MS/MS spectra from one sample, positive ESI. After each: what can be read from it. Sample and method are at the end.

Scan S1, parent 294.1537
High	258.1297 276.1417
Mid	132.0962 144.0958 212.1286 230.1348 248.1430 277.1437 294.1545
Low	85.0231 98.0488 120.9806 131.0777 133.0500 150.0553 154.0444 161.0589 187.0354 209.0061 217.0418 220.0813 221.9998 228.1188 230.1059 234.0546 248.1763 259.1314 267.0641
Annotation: Ion C12H24NO7+, likely [M+H]+ of C12H23NO7; structure open. Estimated probability 0.81. RT = 0.4 min.
Assigned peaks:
- 294.1545 C12H24NO7+ (precursor)
- 276.1417 C12H22NO6+ (H2O lost)
- 258.1297 C12H20NO5+ (2 H2O lost)
- 212.1286 C11H18NO3+ (CH6O4 lost)
- 161.0589 C10H9O2+

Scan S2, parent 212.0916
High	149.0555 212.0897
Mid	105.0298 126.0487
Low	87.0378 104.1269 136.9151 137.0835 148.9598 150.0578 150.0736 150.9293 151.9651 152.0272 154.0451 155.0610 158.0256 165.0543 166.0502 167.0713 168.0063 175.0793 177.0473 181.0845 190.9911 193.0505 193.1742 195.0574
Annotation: Tentative composition C10H14NO4+. Some main peaks are unassigned, so the spectrum may be mixed. RT = 0.5 min

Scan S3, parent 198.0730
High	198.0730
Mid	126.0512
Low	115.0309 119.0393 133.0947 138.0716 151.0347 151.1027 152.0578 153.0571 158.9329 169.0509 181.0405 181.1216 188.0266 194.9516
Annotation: Tentative composition C7H13NNaO4+. A better scan would help confirm this. RT = 0.5 min

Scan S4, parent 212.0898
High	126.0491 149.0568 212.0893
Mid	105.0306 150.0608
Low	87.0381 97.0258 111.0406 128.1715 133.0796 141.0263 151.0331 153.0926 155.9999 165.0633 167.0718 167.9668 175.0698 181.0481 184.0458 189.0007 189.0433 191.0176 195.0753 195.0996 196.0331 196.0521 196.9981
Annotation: Ion C10H14NO4+, likely [M+NH4]+ of C10H10O4; structure open. Some main peaks are unassigned, so the spectrum may be mixed. RT = 0.5 min

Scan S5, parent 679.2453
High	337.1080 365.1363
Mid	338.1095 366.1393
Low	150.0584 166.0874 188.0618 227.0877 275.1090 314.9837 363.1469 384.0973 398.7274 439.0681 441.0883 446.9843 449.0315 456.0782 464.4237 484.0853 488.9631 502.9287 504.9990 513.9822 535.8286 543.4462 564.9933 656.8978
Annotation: Not annotated. RT = 0.6 min

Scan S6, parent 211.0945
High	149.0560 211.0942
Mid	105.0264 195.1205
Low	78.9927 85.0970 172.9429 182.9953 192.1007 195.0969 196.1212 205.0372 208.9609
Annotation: Tentative composition C9H16NaO4+. A better scan would help confirm this. Estimated probability 0.80. RT = 0.9 min.
Assigned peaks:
- 211.0942 C9H16NaO4+ (precursor)
- 149.0560 C7H10NaO2+ (C2H6O2 lost)

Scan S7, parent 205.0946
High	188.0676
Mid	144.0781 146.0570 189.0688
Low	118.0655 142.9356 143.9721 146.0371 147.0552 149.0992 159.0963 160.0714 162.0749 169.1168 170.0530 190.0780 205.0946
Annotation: The ion is C11H13N2O2+. A better scan would help confirm this. RT = 1.3 min

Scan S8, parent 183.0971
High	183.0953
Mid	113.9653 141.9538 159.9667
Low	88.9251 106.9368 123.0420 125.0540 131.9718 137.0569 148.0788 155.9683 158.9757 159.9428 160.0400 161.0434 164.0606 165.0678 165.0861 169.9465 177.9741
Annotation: Likely inorganic or metal-containing ion. A better scan would help confirm this. Estimated probability 0.73. RT = 1.4 min

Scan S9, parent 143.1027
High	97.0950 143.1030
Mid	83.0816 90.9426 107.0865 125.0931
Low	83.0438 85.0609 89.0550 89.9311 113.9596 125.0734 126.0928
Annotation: Tentative composition C6H16NaO2+. This ion alone may not settle the call. RT = 1.4 min

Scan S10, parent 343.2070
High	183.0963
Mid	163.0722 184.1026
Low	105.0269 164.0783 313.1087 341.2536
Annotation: The ion is C16H32NaO6+. A better scan would help confirm this. Some main peaks are unassigned, so the spectrum may be mixed. RT = 1.5 min

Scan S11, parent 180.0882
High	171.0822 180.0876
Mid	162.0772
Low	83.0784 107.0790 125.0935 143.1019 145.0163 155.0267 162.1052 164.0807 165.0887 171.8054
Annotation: The ion is C6H14NO5+. Possibly formed in the source. Some main peaks are unassigned, so the spectrum may be mixed. RT = 1.5 min

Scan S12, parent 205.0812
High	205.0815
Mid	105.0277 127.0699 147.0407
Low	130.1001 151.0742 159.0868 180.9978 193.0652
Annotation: Tentative composition C10H14NaO3+. A better scan would help confirm this. RT = 2.0 min

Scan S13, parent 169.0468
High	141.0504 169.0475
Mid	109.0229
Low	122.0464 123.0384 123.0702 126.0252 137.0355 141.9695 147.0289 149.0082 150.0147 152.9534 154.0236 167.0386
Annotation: Tentative composition C6H10NaO4+. A better scan would help confirm this. RT = 2.0 min

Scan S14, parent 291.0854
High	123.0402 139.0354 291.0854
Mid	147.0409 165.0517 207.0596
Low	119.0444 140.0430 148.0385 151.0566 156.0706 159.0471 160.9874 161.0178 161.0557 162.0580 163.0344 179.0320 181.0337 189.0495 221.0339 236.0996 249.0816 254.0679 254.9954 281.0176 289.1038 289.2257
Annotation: The ion is C15H15O6+. A better scan would help confirm this. Some main peaks are unassigned, so the spectrum may be mixed. RT = 2.1 min

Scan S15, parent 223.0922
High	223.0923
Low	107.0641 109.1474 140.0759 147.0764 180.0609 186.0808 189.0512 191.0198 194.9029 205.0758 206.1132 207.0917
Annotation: Tentative composition C10H16NaO4+. A better scan would help confirm this. RT = 2.1 min

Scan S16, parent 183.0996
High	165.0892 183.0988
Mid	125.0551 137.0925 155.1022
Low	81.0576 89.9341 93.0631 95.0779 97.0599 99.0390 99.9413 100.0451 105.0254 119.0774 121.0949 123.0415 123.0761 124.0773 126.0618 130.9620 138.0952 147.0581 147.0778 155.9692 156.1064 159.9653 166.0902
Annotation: Tentative composition C10H15O3+. RT = 2.1 min

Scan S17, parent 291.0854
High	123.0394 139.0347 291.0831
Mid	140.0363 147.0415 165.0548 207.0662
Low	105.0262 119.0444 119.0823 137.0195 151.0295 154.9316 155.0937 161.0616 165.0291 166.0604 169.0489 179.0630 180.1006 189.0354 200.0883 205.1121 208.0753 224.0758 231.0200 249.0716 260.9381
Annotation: The ion is C15H15O6+. A better scan would help confirm this. Some main peaks are unassigned, so the spectrum may be mixed. RT = 2.1 min

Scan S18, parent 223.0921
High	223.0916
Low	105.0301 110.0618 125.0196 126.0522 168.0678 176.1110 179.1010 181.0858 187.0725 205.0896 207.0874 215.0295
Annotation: Tentative composition C10H16NaO4+. A better scan would help confirm this. RT = 2.1 min

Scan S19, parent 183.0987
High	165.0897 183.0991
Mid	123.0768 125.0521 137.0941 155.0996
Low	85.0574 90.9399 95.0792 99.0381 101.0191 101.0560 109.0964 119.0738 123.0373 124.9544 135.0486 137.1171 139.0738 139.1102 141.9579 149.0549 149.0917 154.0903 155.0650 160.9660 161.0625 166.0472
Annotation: Tentative composition C8H16NaO3+. This ion alone may not settle the call. RT = 2.1 min

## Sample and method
Sample origin: Homo sapiens
Acquired on: maXis
Material: skin
Clinical group: healthy
Title: DrugMetabolism
Accession: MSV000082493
